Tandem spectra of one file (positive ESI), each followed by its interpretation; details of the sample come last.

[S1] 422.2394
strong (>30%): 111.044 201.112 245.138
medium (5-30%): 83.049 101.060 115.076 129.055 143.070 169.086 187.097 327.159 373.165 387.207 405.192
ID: By mass alone: 143.070 C7H11O3+, 129.055 C6H9O3+, 115.076 C6H11O2+, 111.044 C6H7O2+, 101.060 C5H9O2+, 83.049 C5H7O+. No formula scored well. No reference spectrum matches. It comes off at 8.3 min.

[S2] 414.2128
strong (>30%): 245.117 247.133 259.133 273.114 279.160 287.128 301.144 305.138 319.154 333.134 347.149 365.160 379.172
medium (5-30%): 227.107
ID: No formula scored well. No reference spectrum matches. It comes off at 8.3 min.

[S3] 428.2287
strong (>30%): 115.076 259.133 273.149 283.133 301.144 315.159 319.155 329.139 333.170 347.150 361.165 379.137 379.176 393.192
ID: By mass alone: 115.076 C6H11O2+. No formula scored well. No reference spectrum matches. It comes off at 8.3 min.

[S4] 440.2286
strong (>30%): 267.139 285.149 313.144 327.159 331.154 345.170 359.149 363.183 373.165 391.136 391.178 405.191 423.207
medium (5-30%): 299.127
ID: No formula scored well. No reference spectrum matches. It comes off at 8.3 min.

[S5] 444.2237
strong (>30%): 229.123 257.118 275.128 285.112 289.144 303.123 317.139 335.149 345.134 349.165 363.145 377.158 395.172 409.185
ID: No formula scored well. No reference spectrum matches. It comes off at 8.3 min.

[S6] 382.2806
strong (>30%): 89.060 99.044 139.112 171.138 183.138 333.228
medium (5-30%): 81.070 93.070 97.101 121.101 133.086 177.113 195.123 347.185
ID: By mass alone: 171.138 C10H19O2+, 139.112 C9H15O+, 133.086 C6H13O3+, 121.101 C9H13+, 99.044 C5H7O2+, 97.101 C7H13+, 93.070 C7H9+, 89.060 C4H9O2+, 81.070 C6H9+. Often a marker: 133.086 (polyethylene glycol unit), 89.060 (polyethylene glycol unit); isomers are possible. No formula scored well. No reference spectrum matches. It comes off at 8.3 min.

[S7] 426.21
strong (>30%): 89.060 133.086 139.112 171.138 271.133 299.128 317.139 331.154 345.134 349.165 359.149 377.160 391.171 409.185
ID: By mass alone: 171.138 C10H19O2+, 139.112 C9H15O+, 133.086 C6H13O3+, 89.060 C4H9O2+. Often a marker: 133.086 (polyethylene glycol unit), 89.060 (polyethylene glycol unit); isomers are possible. No formula scored well. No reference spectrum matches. It comes off at 8.3 min.

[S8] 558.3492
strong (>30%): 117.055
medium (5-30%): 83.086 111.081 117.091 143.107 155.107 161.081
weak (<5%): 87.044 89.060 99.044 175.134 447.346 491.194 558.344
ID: By mass alone: 161.081 C7H13O4+, 155.107 C9H15O2+, 143.107 C8H15O2+, 117.091 C6H13O2+, 117.055 C5H9O3+, 111.081 C7H11O+, 83.086 C6H11+. No formula scored well. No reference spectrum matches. It comes off at 8.3 min.

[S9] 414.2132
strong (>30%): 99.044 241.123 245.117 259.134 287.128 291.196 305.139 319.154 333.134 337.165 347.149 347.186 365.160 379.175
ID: By mass alone: 99.044 C5H7O2+. No formula scored well. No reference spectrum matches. It comes off at 8.4 min.

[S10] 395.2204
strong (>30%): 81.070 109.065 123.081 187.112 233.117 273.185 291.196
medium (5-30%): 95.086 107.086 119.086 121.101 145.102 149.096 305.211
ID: By mass alone: 149.096 C10H13O+, 145.102 C11H13+, 123.081 C8H11O+, 121.101 C9H13+, 119.086 C9H11+, 109.065 C7H9O+, 107.086 C8H11+, 95.086 C7H11+, 81.070 C6H9+. No formula scored well. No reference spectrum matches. It comes off at 8.4 min.

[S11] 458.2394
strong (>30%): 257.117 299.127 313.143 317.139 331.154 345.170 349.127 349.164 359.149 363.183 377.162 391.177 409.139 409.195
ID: Likely calcium adduct ion: CaC17H39N4O6Na+. It comes off at 8.4 min.

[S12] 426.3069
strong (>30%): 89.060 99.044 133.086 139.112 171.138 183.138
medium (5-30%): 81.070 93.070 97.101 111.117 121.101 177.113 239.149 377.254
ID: By mass alone: 171.138 C10H19O2+, 139.112 C9H15O+, 133.086 C6H13O3+, 121.101 C9H13+, 111.117 C8H15+, 99.044 C5H7O2+, 97.101 C7H13+, 93.070 C7H9+, 89.060 C4H9O2+, 81.070 C6H9+. Often a marker: 133.086 (polyethylene glycol unit), 89.060 (polyethylene glycol unit); isomers are possible. No formula scored well. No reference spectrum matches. It comes off at 8.4 min.

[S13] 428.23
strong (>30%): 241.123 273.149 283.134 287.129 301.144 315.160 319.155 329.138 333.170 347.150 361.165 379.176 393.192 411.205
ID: No formula scored well. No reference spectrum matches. It comes off at 8.4 min.

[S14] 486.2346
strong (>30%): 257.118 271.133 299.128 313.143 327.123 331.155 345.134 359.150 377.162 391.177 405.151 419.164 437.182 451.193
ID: No formula scored well. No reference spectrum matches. It comes off at 8.4 min.

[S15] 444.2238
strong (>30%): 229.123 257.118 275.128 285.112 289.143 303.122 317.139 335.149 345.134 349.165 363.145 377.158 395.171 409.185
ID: No formula scored well. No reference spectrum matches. It comes off at 8.4 min.

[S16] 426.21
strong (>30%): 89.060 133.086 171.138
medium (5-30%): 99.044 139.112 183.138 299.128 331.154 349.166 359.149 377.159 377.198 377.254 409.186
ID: By mass alone: 171.138 C10H19O2+, 139.112 C9H15O+, 133.086 C6H13O3+, 99.044 C5H7O2+, 89.060 C4H9O2+. Often a marker: 133.086 (polyethylene glycol unit), 89.060 (polyethylene glycol unit); isomers are possible. No formula scored well. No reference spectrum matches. It comes off at 8.4 min.

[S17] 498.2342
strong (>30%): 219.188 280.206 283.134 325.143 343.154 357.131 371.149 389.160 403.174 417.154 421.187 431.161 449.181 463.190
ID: No formula scored well. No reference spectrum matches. It comes off at 8.5 min.

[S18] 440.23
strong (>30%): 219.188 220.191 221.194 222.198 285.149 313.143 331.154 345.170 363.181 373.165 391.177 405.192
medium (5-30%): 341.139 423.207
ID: No formula scored well. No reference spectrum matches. It comes off at 8.5 min.

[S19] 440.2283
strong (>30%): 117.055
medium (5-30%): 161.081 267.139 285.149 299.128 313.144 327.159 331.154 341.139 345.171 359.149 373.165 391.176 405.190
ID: By mass alone: 161.081 C7H13O4+, 117.055 C5H9O3+. No formula scored well. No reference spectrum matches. It comes off at 8.6 min.

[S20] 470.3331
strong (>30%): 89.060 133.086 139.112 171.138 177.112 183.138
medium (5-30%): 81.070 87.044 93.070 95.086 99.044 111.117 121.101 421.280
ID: By mass alone: 171.138 C10H19O2+, 139.112 C9H15O+, 133.086 C6H13O3+, 121.101 C9H13+, 111.117 C8H15+, 99.044 C5H7O2+, 95.086 C7H11+, 93.070 C7H9+, 89.060 C4H9O2+, 87.044 C4H7O2+, 81.070 C6H9+. Often a marker: 133.086 (polyethylene glycol unit), 89.060 (polyethylene glycol unit); isomers are possible. No formula scored well. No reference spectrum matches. It comes off at 8.7 min.

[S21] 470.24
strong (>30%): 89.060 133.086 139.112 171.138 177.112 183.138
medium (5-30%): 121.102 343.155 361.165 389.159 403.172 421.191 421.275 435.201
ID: By mass alone: 171.138 C10H19O2+, 139.112 C9H15O+, 133.086 C6H13O3+, 121.102 C9H13+, 89.060 C4H9O2+. Often a marker: 133.086 (polyethylene glycol unit), 89.060 (polyethylene glycol unit); isomers are possible. No formula scored well. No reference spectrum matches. It comes off at 8.7 min.

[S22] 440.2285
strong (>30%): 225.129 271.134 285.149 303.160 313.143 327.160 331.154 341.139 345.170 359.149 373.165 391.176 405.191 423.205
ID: No formula scored well. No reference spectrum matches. It comes off at 8.7 min.

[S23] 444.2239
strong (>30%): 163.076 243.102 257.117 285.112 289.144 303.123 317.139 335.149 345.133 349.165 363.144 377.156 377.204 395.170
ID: No formula scored well. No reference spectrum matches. It comes off at 8.7 min.

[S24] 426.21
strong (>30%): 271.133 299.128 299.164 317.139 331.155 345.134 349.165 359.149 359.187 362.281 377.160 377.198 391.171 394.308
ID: No formula scored well. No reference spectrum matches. It comes off at 8.7 min.

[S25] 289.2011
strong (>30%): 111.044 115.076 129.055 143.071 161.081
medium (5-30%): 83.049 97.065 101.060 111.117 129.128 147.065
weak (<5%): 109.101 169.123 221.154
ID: By mass alone: 161.081 C7H13O4+, 147.065 C6H11O4+, 143.071 C7H11O3+, 129.128 C8H17O+, 129.055 C6H9O3+, 115.076 C6H11O2+, 111.117 C8H15+, 101.060 C5H9O2+, 97.065 C6H9O+, 83.049 C5H7O+. No formula scored well. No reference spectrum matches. It comes off at 8.8 min.

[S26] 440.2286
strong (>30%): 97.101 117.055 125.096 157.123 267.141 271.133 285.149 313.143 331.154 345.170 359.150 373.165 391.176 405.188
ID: By mass alone: 157.123 C9H17O2+, 125.096 C8H13O+, 117.055 C5H9O3+, 97.101 C7H13+. No formula scored well. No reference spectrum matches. It comes off at 8.9 min.

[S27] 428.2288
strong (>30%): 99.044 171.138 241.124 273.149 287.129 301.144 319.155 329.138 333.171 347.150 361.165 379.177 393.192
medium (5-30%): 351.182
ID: By mass alone: 171.138 C10H19O2+, 99.044 C5H7O2+. No formula scored well. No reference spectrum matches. It comes off at 8.9 min.

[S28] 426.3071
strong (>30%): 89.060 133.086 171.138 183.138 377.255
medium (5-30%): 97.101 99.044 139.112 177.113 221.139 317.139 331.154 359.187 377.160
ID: By mass alone: 171.138 C10H19O2+, 139.112 C9H15O+, 133.086 C6H13O3+, 99.044 C5H7O2+, 97.101 C7H13+, 89.060 C4H9O2+. Often a marker: 133.086 (polyethylene glycol unit), 89.060 (polyethylene glycol unit); isomers are possible. No formula scored well. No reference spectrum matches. It comes off at 8.9 min.

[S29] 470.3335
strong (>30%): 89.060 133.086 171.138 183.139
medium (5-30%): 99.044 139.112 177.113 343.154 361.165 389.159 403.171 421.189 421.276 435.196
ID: By mass alone: 171.138 C10H19O2+, 139.112 C9H15O+, 133.086 C6H13O3+, 99.044 C5H7O2+, 89.060 C4H9O2+. Often a marker: 133.086 (polyethylene glycol unit), 89.060 (polyethylene glycol unit); isomers are possible. No formula scored well. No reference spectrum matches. It comes off at 9.0 min.

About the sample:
Source given for the study: environmental samples
MS platform: Q Exactive
Extract: solid-phase extraction (PPL)
Setting: coral reef, Moorea
Material: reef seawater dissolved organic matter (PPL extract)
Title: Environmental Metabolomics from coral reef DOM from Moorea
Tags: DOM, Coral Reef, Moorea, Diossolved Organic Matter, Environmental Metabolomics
